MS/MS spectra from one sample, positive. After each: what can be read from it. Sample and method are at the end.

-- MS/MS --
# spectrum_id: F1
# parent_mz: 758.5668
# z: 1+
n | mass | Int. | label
1 | 478.4246 | 47 | C30H56NO3+
2 | 479.4272 | 14 | 
3 | 496.4139 | 100 | C26H59NO5P+
4 | 497.4266 | 33 | 
5 | 498.4031 | 6 | C29H57NO3P+
6 | 502.4055 | 83 | 
7 | 503.3927 | 28 | 
8 | 504.3815 | 13 | C27H55NO5P+
9 | 519.3389 | 7 | 
10 | 520.4026 | 19 | C31H54NO5+
11 | 521.3854 | 9 | 
12 | 575.5830 | 27 | 
13 | 576.5834 | 12 | 
14 | 700.6425 | 7 | 
Annotation: The ion is C42H81NO8P+. A better scan would help confirm this. (p = 0.91). Retention 13.3 min.

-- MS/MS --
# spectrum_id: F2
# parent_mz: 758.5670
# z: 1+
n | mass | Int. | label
1 | 478.4206 | 44 | 
2 | 479.3984 | 12 | 
3 | 496.3942 | 100 | C29H55NO3P+
4 | 497.4098 | 31 | C30H58O3P+
5 | 498.3851 | 5 | 
6 | 502.3731 | 72 | 
7 | 503.3680 | 26 | 
8 | 504.3708 | 14 | 
9 | 519.3068 | 6 | C26H48O8P+
10 | 520.3674 | 18 | 
11 | 521.3639 | 8 | C27H54O7P+
12 | 575.5450 | 24 | C38H71O3+ (loss of C4H10NO5P)
13 | 576.5376 | 14 | C37H70NO3+ (loss of C5H11O5P)
14 | 577.5419 | 5 | 
Annotation: Probably PC 34:2, C42H80NO8P, as [M+H]+. A better scan would help confirm this. (p = 0.83). Retention 13.3 min.

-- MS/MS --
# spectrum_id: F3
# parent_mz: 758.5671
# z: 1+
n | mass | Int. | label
1 | 478.3564 | 47 | 
2 | 479.3672 | 15 | C29H52O3P+
3 | 496.3414 | 100 | C24H51NO7P+
4 | 497.3329 | 34 | 
5 | 498.3582 | 5 | C24H53NO7P+
6 | 502.3339 | 78 | 
7 | 503.3304 | 30 | 
8 | 504.3213 | 14 | 
9 | 519.2462 | 7 | 
10 | 520.3140 | 17 | 
11 | 521.3110 | 9 | 
12 | 575.5324 | 28 | 
13 | 576.4991 | 11 | C36H66NO4+ (loss of C6H15O4P)
14 | 577.5151 | 6 | 
Annotation: Ion formula probably C42H81NO8P+. A better scan would help confirm this. (p = 0.56). Retention 13.4 min.

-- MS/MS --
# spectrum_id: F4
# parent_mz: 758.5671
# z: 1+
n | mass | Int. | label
1 | 478.3604 | 44 | 
2 | 479.3770 | 16 | C29H51O5+
3 | 496.3416 | 100 | C24H51NO7P+
4 | 497.3435 | 34 | 
5 | 498.3134 | 6 | 
6 | 502.3193 | 74 | 
7 | 503.3151 | 28 | C26H48O7P+
8 | 504.3177 | 16 | 
9 | 519.2747 | 5 | 
10 | 520.3293 | 18 | 
11 | 521.3224 | 8 | C26H50O8P+
12 | 575.5143 | 22 | 
13 | 576.4959 | 15 | 
14 | 577.5010 | 5 | 
Annotation: Ion formula probably C42H81NO8P+. A better scan would help confirm this. (p = 0.73). Retention 13.4 min.

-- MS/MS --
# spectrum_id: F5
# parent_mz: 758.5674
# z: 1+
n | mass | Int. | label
1 | 478.3655 | 46 | C25H53NO5P+
2 | 479.3707 | 17 | 
3 | 496.3519 | 100 | 
4 | 497.3678 | 32 | 
5 | 498.3709 | 7 | 
6 | 502.3466 | 74 | C23H53NO8P+
7 | 503.3613 | 30 | 
8 | 504.3471 | 13 | C26H51NO6P+
9 | 520.3223 | 21 | 
10 | 521.3198 | 8 | C26H50O8P+
11 | 575.5228 | 25 | 
12 | 576.5352 | 14 | C37H70NO3+ (loss of C5H11O5P)
13 | 577.5294 | 6 | 
14 | 700.5797 | 6 | 
Annotation: Ion formula probably C42H81NO8P+. A better scan would help confirm this. (p = 0.58). Retention 13.4 min.

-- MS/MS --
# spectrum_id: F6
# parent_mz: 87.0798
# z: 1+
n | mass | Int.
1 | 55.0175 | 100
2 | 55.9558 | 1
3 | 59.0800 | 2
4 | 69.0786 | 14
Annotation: Ion formula probably C5H11O+. A better scan would help confirm this. Some main peaks are unassigned, so the spectrum may be mixed. Retention 13.4 min.

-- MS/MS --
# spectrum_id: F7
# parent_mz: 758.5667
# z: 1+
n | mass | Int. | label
1 | 478.3877 | 41 | C29H52NO4+
2 | 479.4106 | 13 | C30H55O4+
3 | 496.3564 | 100 | C28H51NO4P+
4 | 497.3624 | 31 | 
5 | 498.3411 | 6 | 
6 | 502.3485 | 71 | C23H53NO8P+
7 | 503.3378 | 29 | 
8 | 504.3708 | 16 | 
9 | 519.3144 | 5 | 
10 | 520.3483 | 16 | 
11 | 521.3345 | 8 | 
12 | 575.5585 | 24 | 
13 | 576.5346 | 12 | C37H70NO3+ (loss of C5H11O5P)
14 | 577.5637 | 6 | 
Annotation: Tentatively the lipid PC 34:2 (C42H80NO8P, [M+H]+). A better scan would help confirm this. (p = 0.64). Retention 13.4 min.

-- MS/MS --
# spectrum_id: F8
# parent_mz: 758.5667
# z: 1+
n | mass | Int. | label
1 | 478.4409 | 44 | C27H61NO3P+
2 | 479.4368 | 14 | 
3 | 496.4216 | 100 | 
4 | 497.4136 | 32 | C30H58O3P+
5 | 498.4227 | 7 | 
6 | 502.3986 | 68 | C28H57NO4P+
7 | 503.3769 | 27 | 
8 | 504.3848 | 17 | 
9 | 520.3791 | 18 | C27H55NO6P+
10 | 521.3362 | 10 | 
11 | 522.4353 | 6 | 
12 | 575.5779 | 21 | C39H75O2+ (loss of C3H6NO6P)
13 | 576.5524 | 13 | 
14 | 577.5947 | 8 | C39H77O2+ (loss of C3H4NO6P)
Annotation: Ion formula probably C42H81NO8P+. A better scan would help confirm this. (p = 0.77). Retention 13.4 min.

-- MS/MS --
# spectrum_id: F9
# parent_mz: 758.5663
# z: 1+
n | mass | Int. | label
1 | 478.4173 | 45 | 
2 | 479.4028 | 17 | 
3 | 496.3734 | 100 | C25H55NO6P+
4 | 497.4034 | 40 | 
5 | 498.4552 | 8 | 
6 | 502.3948 | 70 | 
7 | 503.3770 | 33 | 
8 | 504.3687 | 19 | 
9 | 520.3629 | 19 | 
10 | 521.3843 | 9 | 
11 | 522.3891 | 6 | C27H57NO6P+
12 | 575.5566 | 25 | C35H76O3P+ (loss of C7H5NO5)
13 | 576.5338 | 12 | C37H70NO3+ (loss of C5H11O5P)
14 | 577.5801 | 8 | 
Annotation: Tentatively the lipid PC 34:2 (C42H80NO8P, [M+H]+). A better scan would help confirm this. (p = 0.55). Retention 13.4 min.

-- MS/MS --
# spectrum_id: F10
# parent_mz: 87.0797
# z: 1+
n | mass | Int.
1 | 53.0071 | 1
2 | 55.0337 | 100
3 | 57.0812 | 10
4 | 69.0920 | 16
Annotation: Ion formula probably C5H11O+. A better scan would help confirm this. Some main peaks are unassigned, so the spectrum may be mixed. Retention 13.4 min.

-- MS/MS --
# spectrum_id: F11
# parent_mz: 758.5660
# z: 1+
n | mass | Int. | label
1 | 478.3767 | 47 | 
2 | 479.4269 | 14 | 
3 | 496.3675 | 100 | 
4 | 497.3559 | 37 | C25H54O7P+
5 | 498.3712 | 7 | 
6 | 502.3660 | 62 | C27H53NO5P+
7 | 503.3696 | 28 | 
8 | 504.3949 | 18 | 
9 | 520.3572 | 17 | 
10 | 521.3475 | 8 | 
11 | 522.3818 | 6 | 
12 | 575.5626 | 27 | 
13 | 576.5286 | 13 | 
14 | 577.5894 | 8 | C39H77O2+ (loss of C3H4NO6P)
Annotation: Probably PC 34:2, C42H80NO8P, as [M+H]+. A better scan would help confirm this. (p = 0.71). Retention 13.4 min.

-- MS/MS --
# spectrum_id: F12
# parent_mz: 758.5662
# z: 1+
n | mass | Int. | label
1 | 478.3824 | 45 | 
2 | 479.3596 | 16 | 
3 | 496.3582 | 100 | C28H51NO4P+
4 | 497.3528 | 44 | 
5 | 498.3721 | 8 | C28H53NO4P+
6 | 502.3569 | 65 | 
7 | 503.3146 | 23 | C26H48O7P+
8 | 504.3118 | 22 | C25H47NO7P+
9 | 520.2839 | 17 | 
10 | 521.3372 | 8 | 
11 | 522.3514 | 6 | C26H53NO7P+
12 | 575.4976 | 25 | 
13 | 576.5019 | 13 | C36H66NO4+ (loss of C6H15O4P)
14 | 577.5870 | 7 | 
Annotation: Probably PC 34:2, C42H80NO8P, as [M+H]+. A better scan would help confirm this. (p = 0.71). Retention 13.5 min.

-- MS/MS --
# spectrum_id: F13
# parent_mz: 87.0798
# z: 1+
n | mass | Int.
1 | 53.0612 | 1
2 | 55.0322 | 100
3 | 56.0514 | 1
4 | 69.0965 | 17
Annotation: The ion is C5H11O+. A better scan would help confirm this. Some main peaks are unassigned, so the spectrum may be mixed. Retention 13.5 min.

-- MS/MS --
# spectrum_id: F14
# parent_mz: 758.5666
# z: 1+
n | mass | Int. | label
1 | 478.4065 | 41 | 
2 | 479.3672 | 16 | C29H52O3P+
3 | 496.3839 | 100 | 
4 | 497.4010 | 33 | 
5 | 498.4197 | 6 | 
6 | 502.3819 | 58 | 
7 | 503.3702 | 28 | 
8 | 504.3799 | 18 | C27H55NO5P+
9 | 520.3522 | 15 | 
10 | 521.3053 | 7 | 
11 | 522.3374 | 6 | 
12 | 575.5701 | 22 | 
13 | 576.5349 | 15 | C37H70NO3+ (loss of C5H11O5P)
14 | 577.6160 | 8 | 
Annotation: Ion formula probably C42H81NO8P+. A better scan would help confirm this. (p = 0.72). Retention 13.5 min.

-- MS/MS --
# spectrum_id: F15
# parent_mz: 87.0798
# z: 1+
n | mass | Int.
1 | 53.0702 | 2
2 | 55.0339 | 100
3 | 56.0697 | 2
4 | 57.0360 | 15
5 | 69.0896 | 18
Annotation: Ion formula probably C5H11O+. A better scan would help confirm this. Some main peaks are unassigned, so the spectrum may be mixed. Retention 13.5 min.

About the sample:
Organism or sample type: Homo sapiens
Acquired on: LTQ Orbitrap Velos (Thermo Scientific)
Study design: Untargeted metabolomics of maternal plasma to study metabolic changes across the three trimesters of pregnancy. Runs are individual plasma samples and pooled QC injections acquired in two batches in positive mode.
Material: maternal plasma
Project: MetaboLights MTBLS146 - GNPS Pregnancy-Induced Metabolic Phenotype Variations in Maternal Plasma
Keywords: Homo sapiens
